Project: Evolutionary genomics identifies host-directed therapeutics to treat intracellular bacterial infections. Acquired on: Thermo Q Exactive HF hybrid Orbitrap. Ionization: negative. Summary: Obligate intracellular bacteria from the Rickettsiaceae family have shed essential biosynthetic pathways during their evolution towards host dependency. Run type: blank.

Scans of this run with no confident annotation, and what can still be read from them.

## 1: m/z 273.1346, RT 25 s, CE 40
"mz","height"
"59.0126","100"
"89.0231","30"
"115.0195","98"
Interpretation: Best ion formula, uncertain: C13H21O6-. This ion alone may not settle the call.

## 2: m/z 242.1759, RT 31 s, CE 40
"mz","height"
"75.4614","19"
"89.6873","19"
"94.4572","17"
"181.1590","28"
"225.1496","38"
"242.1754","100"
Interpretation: Likely formula C13H25NO3 ([M-H]-, ion C13H24NO3-). Likely class: Fatty Acyls.
Peaks:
  181.1590 C12H21O- loss of CH3NO2
  225.1496 C13H21O3- loss of NH3
  242.1754 C13H24NO3- precursor
Candidates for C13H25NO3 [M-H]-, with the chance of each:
  13-amino-13-oxotridecanoic acid, NC(=O)CCCCCCCCCCCC(=O)O (in silico) (17%)
  none of these (83%)

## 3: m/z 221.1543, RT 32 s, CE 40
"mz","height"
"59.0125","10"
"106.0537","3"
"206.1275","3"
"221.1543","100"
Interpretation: Best ion formula, uncertain: C14H21O2-.

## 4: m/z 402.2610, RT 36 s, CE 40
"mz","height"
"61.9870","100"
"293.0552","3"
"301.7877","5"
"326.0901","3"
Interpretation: Best ion formula, uncertain: C19H36N3O6-.

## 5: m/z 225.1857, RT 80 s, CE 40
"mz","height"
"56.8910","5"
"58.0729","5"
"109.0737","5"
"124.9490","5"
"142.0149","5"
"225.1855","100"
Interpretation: Best ion formula, uncertain: C14H25O2-.

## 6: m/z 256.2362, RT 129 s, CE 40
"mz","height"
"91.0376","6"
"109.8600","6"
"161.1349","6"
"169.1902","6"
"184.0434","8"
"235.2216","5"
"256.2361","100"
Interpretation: Best ion formula, uncertain: C16H31O2-. What was isolated is the M+1 isotope of that ion.

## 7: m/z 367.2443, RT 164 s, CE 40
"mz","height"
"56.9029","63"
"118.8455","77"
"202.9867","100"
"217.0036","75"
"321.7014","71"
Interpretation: Best ion formula, uncertain: C19H40ClO2S-. This ion alone may not settle the call. Much of the strong signal is not assigned to this ion.

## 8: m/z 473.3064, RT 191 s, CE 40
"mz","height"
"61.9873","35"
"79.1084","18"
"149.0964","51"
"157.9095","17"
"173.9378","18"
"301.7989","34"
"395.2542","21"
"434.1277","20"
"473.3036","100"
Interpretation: The ion is C32H41O3-. A better scan would help confirm this. Much of the strong signal is not assigned to this ion.

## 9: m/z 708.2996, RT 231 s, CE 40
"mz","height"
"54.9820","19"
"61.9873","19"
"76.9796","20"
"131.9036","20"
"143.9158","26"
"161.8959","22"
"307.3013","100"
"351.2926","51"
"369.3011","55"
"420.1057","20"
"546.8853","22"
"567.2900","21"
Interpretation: Candidate ion formulas, none certain: C31H51NO15P- 0.70. Under C31H51NO15P-: fragments: 420.1057 C16H23NO10P-, 369.3011 C22H41O4-, 307.3013 C21H39O-.

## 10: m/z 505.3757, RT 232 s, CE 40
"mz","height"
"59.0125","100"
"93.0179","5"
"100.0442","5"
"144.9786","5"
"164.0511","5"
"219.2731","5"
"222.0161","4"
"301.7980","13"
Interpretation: Candidate ion formulas, none certain: C28H49N4O4- 0.10.

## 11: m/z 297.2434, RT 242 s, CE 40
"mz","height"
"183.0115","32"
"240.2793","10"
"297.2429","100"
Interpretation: The ion is C18H33O3-. A better scan would help confirm this.

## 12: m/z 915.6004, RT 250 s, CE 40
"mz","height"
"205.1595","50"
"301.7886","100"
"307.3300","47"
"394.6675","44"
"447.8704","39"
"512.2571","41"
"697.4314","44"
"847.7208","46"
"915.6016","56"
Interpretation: Best ion formula, uncertain: C56H83O10-. Much of the strong signal is not assigned to this ion.

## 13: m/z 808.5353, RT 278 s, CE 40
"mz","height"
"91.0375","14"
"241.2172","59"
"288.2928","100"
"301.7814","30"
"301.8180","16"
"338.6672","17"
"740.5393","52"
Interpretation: Best ion formula, uncertain: C41H79NO12P-. This ion alone may not settle the call.

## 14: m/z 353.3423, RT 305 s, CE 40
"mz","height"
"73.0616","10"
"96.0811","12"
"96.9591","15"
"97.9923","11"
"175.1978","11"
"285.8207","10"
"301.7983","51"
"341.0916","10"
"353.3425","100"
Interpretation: Best ion formula, uncertain: C23H45O2-.

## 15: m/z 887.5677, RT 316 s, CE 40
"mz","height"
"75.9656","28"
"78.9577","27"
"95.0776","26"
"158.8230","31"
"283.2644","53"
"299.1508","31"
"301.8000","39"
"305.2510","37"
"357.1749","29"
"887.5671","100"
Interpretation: The ion is C47H84O13P-. A better scan would help confirm this.

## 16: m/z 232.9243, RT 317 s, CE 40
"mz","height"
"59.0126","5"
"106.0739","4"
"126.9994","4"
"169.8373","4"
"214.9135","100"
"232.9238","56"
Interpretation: Likely inorganic or metal-containing ion.

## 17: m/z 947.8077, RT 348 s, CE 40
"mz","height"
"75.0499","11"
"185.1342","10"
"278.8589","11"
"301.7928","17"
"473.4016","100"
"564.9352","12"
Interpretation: Best ion formula, uncertain: C62H107O6-.
Peaks:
  185.1342 C14H17-
  473.4016 C31H53O3-

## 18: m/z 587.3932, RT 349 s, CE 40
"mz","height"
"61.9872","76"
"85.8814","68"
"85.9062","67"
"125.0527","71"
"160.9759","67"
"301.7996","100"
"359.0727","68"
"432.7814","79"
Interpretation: The ion is C33H56NaO7-. This ion alone may not settle the call. Much of the strong signal is not assigned to this ion.

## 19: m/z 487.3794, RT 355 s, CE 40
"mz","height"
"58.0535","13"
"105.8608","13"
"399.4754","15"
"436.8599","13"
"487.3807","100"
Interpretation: The ion is C31H51O4-. A better scan would help confirm this.
